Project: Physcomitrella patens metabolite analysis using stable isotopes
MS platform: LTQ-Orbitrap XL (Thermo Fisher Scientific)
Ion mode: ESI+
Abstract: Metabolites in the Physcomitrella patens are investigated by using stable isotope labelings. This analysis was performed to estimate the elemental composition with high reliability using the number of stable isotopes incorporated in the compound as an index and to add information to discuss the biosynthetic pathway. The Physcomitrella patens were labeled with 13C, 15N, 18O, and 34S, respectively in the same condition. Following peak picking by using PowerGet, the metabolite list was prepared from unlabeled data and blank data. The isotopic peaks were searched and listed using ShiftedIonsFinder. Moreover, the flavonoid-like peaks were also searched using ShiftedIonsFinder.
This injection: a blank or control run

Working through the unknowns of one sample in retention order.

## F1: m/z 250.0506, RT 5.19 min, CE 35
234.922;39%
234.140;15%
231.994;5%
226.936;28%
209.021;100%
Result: Reads as inorganic or metal-containing ion. A better scan would help confirm this.

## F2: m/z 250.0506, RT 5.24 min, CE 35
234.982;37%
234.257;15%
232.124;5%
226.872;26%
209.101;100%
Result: Reads as inorganic or metal-containing ion. A better scan would help confirm this.

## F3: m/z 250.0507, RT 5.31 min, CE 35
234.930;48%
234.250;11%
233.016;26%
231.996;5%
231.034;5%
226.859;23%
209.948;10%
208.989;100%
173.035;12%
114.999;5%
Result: Reads as inorganic or metal-containing ion. A better scan would help confirm this.

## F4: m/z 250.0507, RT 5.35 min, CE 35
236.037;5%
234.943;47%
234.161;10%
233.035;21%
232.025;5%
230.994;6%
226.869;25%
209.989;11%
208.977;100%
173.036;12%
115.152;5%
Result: Reads as inorganic or metal-containing ion. A better scan would help confirm this.

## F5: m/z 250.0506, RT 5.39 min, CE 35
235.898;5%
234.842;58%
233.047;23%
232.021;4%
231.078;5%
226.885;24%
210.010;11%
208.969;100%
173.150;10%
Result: Reads as inorganic or metal-containing ion. A better scan would help confirm this.

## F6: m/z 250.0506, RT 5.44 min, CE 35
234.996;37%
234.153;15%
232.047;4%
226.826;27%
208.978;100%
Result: Reads as inorganic or metal-containing ion. A better scan would help confirm this.

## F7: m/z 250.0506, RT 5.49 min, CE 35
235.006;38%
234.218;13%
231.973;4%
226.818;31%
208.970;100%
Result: Reads as inorganic or metal-containing ion. A better scan would help confirm this.

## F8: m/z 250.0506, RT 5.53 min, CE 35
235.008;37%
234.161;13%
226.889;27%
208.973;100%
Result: Reads as inorganic or metal-containing ion.

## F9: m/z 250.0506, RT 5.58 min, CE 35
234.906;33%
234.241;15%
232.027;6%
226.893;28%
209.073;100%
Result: Reads as inorganic or metal-containing ion. A better scan would help confirm this.

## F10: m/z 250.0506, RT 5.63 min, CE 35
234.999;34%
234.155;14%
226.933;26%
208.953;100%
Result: Reads as inorganic or metal-containing ion.

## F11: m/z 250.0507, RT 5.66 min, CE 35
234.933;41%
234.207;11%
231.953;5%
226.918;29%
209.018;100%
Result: Reads as inorganic or metal-containing ion. A better scan would help confirm this.

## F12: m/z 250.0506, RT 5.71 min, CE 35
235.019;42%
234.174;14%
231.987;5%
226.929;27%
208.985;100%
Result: Reads as inorganic or metal-containing ion. A better scan would help confirm this.

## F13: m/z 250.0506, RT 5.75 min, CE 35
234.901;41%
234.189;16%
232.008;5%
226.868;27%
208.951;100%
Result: Reads as inorganic or metal-containing ion. A better scan would help confirm this.

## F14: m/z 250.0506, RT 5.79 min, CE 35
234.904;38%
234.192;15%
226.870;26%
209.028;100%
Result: Reads as inorganic or metal-containing ion. A better scan would help confirm this.

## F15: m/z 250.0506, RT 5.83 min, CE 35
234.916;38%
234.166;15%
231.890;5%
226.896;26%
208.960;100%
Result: Reads as inorganic or metal-containing ion.

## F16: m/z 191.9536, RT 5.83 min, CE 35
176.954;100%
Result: Reads as inorganic or metal-containing ion.
